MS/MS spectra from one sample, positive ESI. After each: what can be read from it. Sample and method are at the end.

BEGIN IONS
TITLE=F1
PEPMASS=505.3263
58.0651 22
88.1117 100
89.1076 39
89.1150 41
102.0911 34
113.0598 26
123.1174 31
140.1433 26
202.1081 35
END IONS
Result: Best ion formula, uncertain: C28H45N2O6+. Another ion of the same compound would help confirm this. Retention 72 s. Collision energy 30.
Peak formulas, by exact mass: 58.0651 C3H8N+; 88.1117 C5H14N+; 89.1076 C4H13N2+; 102.0911 C5H12NO+; 113.0598 C6H9O2+; 123.1174 C9H15+; 140.1433 C9H18N+

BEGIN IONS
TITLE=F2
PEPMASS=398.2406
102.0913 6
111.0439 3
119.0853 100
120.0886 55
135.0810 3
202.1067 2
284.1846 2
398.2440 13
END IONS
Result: Small ions: 119.0853 C9H11+, 102.0913 C5H12NO+. No formula scored well. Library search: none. The spectrum may be mixed. Retention 71 s. Collision energy 30.

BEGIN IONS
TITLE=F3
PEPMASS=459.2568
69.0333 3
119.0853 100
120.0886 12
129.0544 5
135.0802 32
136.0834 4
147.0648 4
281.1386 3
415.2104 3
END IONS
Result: Small ions: 135.0802 C9H11O+, 119.0853 C9H11+. No formula scored well. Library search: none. Retention 71 s. Collision energy 30.

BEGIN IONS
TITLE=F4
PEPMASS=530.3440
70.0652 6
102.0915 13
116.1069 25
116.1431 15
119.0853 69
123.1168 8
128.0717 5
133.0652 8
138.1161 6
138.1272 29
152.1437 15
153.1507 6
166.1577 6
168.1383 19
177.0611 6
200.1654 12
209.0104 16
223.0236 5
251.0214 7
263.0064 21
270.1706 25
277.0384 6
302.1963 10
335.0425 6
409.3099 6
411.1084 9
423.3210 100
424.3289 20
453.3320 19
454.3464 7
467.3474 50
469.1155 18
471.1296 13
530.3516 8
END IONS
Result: Small ions: 168.1383 C10H18NO+, 138.1272 C9H16N+, 123.1168 C9H15+, 119.0853 C9H11+, 116.1431 C7H18N+, 116.1069 C6H14NO+, 102.0915 C5H12NO+, 70.0652 C4H8N+. No formula scored well. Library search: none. Retention 71 s. Collision energy 30.

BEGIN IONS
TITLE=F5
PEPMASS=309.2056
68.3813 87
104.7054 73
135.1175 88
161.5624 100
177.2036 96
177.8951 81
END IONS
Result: Best ion formula, uncertain: C18H29O4+. This scan alone may not settle the call. Some main peaks are unassigned, so the spectrum may be mixed. Retention 72 s. Collision energy 30.

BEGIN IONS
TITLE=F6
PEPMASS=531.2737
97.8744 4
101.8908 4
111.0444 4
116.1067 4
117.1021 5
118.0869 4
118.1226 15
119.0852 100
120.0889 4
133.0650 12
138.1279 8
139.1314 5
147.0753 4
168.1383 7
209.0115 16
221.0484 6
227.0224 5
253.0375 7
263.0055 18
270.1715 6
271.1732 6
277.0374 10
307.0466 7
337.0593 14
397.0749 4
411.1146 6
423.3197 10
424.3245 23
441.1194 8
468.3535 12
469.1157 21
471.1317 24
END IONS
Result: Small ions: 168.1383 C10H18NO+, 138.1279 C9H16N+, 119.0852 C9H11+, 118.1226 C6H16NO+, 117.1021 C5H13N2O+. No formula scored well. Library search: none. The spectrum may be mixed. Retention 73 s. Collision energy 30.

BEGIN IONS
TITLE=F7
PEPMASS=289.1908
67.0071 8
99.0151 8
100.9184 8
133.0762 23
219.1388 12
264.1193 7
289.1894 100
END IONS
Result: Best ion formula, uncertain: C17H25N2O2+. This scan alone may not settle the call. Retention 73 s. Collision energy 30.

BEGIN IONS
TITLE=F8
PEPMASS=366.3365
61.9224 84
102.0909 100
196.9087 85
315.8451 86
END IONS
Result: Best ion formula, uncertain: C23H44NO2+. Some main peaks are unassigned, so the spectrum may be mixed. Retention 71 s. Collision energy 30.

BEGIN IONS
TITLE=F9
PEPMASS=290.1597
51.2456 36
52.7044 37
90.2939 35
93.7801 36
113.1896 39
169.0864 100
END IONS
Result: Best ion formula, uncertain: C13H24NO6+. This scan alone may not settle the call. Retention 72 s. Collision energy 30.

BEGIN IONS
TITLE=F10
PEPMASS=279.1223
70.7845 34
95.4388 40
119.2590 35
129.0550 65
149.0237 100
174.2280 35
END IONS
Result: Best ion formula, uncertain: C15H19O5+. Retention 73 s. Collision energy 30.
Peak formulas, by exact mass: 129.0550 C6H9O3+; 149.0237 C8H5O3+

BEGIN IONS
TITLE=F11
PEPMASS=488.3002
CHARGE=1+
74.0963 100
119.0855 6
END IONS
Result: Best ion formula, uncertain: C28H42NO6+. Retention 71 s. Collision energy 30.
Peak formulas, by exact mass: 74.0963 C4H12N+; 119.0855 C9H11+

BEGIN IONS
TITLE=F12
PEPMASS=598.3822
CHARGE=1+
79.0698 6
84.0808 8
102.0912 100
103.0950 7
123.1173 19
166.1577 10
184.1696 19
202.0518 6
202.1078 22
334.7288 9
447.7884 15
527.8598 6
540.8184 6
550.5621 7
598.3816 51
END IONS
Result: Small ions: 102.0912 C5H12NO+, 84.0808 C5H10N+. No formula scored well. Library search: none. Retention 73 s. Collision energy 30.

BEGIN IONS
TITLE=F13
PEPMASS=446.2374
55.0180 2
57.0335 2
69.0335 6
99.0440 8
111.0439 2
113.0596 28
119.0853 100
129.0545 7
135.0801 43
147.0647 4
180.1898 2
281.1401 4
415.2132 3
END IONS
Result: Small ions: 135.0801 C9H11O+, 129.0545 C6H9O3+, 119.0853 C9H11+, 113.0596 C6H9O2+, 99.0440 C5H7O2+, 69.0335 C4H5O+. Ranked ion formulas (unconfirmed): C21H36NO9+ (89% of fragment height). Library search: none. The spectrum may be mixed. Retention 72 s. Collision energy 30.

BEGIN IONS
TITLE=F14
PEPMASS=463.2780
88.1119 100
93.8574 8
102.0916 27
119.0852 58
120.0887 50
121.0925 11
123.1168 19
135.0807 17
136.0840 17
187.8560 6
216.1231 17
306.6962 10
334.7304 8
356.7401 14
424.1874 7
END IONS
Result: Small ions: 123.1168 C9H15+, 119.0852 C9H11+, 102.0916 C5H12NO+, 88.1119 C5H14N+. No formula scored well. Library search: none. Retention 70 s. Collision energy 30.

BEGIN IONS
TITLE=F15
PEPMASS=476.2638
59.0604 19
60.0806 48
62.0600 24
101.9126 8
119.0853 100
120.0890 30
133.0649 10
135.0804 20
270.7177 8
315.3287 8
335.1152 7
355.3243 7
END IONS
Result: Small ions: 135.0804 C9H11O+, 119.0853 C9H11+, 62.0600 C2H8NO+, 60.0806 C3H10N+, 59.0604 C2H7N2+. No formula scored well. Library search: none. Retention 72 s. Collision energy 30.

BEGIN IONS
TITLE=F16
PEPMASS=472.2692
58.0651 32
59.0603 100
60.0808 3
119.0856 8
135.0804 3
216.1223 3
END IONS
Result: Small ions: 119.0856 C9H11+, 59.0603 C2H7N2+, 58.0651 C3H8N+. No formula scored well. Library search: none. Retention 73 s. Collision energy 30.

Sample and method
Species: Caenorhabditis elegans
MS platform: Thermo Orbitrap ID-X Tribrid
Method: positive mode lipidomics, C18
Genotype: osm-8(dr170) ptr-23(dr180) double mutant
Time: day 1 adult
Material: whole worms (day 1 adults)
Medium: NGM plates with OP50, 51 mM NaCl
Run details: sample source: C.Elegans tissue
Title: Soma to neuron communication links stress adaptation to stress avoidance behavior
